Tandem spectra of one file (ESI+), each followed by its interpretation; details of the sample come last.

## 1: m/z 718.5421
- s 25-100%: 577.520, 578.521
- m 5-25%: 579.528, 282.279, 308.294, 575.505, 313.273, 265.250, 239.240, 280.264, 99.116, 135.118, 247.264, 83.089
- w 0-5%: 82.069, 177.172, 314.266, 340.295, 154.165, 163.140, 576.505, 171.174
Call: Neutral losses: C2H8NO4P to 577.520. Likely formula C39H76NO8P ([M+H]+, ion C39H77NO8P+). Confidence 0.96. Retention time: 363 s.

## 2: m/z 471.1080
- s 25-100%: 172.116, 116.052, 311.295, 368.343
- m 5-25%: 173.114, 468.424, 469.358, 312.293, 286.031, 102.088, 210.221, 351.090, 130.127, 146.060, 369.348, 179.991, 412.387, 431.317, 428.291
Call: Tentative composition C26H16N4NaO4+. Another ion of the same compound would help confirm this. Some main peaks are unassigned, so the spectrum may be mixed. Retention time: 411 s.

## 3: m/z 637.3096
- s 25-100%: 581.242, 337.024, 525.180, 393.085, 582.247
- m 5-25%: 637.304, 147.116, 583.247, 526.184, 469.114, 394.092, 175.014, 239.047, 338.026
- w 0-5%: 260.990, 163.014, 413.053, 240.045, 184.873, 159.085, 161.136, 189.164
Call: Neutral losses: C4H8 to 581.242. Tentative composition C33H51O8P2+. Confidence 0.58. Retention time: 374 s.
Candidates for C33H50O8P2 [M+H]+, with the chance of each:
- CC(C)(C)c1ccc(OP2(=O)OCC3(CO2)COP(=O)(Oc2ccc(C(C)(C)C)cc2C(C)(C)C)OC3)c(C(C)(C)C)c1, p=0.47
- other, p=0.53

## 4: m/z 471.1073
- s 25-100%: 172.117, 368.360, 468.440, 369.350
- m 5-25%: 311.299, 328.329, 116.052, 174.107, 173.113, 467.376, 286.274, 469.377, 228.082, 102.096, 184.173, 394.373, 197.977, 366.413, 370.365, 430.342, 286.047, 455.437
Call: Tentative composition C26H16N4NaO4+. Another ion of the same compound would help confirm this. Some main peaks are unassigned, so the spectrum may be mixed. Retention time: 451 s.

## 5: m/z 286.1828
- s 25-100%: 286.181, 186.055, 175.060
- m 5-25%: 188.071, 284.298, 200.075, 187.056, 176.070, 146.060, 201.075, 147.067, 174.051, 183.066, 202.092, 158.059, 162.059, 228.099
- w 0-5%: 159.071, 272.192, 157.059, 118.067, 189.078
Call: Tentative composition C18H24NO2+. Confidence 0.55. Retention time: 388 s.
Candidates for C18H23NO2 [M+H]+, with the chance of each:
- 1-hydroxy-2-(non-1-en-1-yl)quinolin-4-one, CCCCCCCC=Cc1cc(=O)c2ccccc2n1O, p=0.22
- 1-hydroxy-2-[(E)-non-2-enyl]quinolin-4-one, CCCCCCC=CCc1cc(=O)c2ccccc2n1O, p=0.03
- other, p=0.75

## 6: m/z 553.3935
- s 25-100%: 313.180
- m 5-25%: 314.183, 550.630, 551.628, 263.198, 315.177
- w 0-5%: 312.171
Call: Tentative composition C30H58NaO5S+. Confidence 0.71. Retention time: 461 s.
Candidates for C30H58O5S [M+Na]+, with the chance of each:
- Didodecyl 3,3'-sulphinylbispropionate, CCCCCCCCCCCCOC(=O)CC[S+]([O-])CCC(=O)OCCCCCCCCCCCC, p=0.37
- other, p=0.63

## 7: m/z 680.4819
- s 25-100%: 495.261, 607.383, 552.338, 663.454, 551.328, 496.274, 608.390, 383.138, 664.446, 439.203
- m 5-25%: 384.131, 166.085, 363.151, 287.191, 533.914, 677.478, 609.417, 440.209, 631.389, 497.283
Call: Neutral losses: NH3 to 663.454. Tentative composition C42H67NO4P+. Confidence 0.86. Retention time: 436 s.

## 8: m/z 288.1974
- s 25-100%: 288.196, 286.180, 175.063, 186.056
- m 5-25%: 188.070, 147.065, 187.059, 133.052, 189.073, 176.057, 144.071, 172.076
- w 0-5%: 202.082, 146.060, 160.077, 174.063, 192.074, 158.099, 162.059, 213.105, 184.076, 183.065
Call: Composition C18H26NO2+; not identified further. Retention time: 455 s.

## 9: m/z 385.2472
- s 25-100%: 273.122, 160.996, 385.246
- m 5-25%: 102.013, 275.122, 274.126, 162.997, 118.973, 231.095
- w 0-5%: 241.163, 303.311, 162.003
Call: Likely formula C19H36N4S2 ([M+H]+, ion C19H37N4S2+). Confidence 0.82. Retention time: 434 s.
Candidates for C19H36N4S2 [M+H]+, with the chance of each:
- 4,6-bis(octylsulfanyl)-1,3,5-triazin-2-amine, CCCCCCCCSc1nc(N)nc(SCCCCCCCC)n1, p=0.23
- 6-(dioctylamino)-1H-1,3,5-triazine-2,4-dithione, CCCCCCCCN(CCCCCCCC)c1nc(=S)[nH]c(=S)[nH]1, p=0.09
- CCCCC(CC)CSc1nc(N)nc(SCC(CC)CCCC)n1 (in silico), p=0.07
- 6-[bis(2-ethylhexyl)amino]-1H-1,3,5-triazine-2,4-dithione, CCCCC(CC)CN(CC(CC)CCCC)c1nc(=S)[nH]c(=S)[nH]1, p=0.03
- other, p=0.58

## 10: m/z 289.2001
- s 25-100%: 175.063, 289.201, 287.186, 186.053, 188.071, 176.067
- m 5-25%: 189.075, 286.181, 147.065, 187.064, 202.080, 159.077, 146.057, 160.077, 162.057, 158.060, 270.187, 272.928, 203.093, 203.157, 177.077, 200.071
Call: Tentative composition C18H26NO2+. The selected precursor is its M+1 isotope peak. Retention time: 393 s.

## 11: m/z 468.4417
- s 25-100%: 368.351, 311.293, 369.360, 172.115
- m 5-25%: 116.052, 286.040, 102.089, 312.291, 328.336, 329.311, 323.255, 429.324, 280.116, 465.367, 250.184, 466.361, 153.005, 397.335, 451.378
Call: Tentative composition C29H58NO3+. This scan alone may not settle the call. Confidence 0.77. Retention time: 445 s.

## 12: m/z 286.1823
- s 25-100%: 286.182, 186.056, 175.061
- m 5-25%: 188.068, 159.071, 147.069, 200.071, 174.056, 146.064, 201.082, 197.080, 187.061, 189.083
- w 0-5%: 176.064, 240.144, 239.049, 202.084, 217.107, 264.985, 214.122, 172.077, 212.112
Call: Reads as calcium adduct ion (CaC15H29NNa+). Confidence 0.79. Retention time: 465 s.

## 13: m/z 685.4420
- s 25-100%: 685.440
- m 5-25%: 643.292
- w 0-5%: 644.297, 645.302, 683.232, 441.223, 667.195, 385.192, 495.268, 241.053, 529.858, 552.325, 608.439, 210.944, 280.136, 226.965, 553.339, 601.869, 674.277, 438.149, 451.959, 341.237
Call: Tentative composition C42H63NaO4P+. Another ion of the same compound would help confirm this. Retention time: 423 s.

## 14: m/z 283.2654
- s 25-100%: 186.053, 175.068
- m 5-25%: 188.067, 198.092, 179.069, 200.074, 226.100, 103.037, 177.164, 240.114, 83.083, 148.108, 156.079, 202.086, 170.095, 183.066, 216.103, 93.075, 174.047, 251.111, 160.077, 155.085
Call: Tentative composition C18H35O2+. This scan alone may not settle the call. Some main peaks are unassigned, so the spectrum may be mixed. Retention time: 392 s.

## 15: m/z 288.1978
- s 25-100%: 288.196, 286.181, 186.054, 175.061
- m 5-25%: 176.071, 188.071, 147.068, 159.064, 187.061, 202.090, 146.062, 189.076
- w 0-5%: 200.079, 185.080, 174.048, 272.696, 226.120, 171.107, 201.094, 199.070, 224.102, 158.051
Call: Composition C18H26NO2+; not identified further. Retention time: 405 s.

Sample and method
Source: Pseudomonas aeruginosa
Instrument: microTOF LC
Genotype: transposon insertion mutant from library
Strain: PA14
Extract: ethyl acetate/methanol
Dataset: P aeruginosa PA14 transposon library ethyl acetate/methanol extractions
Keywords: proteomics
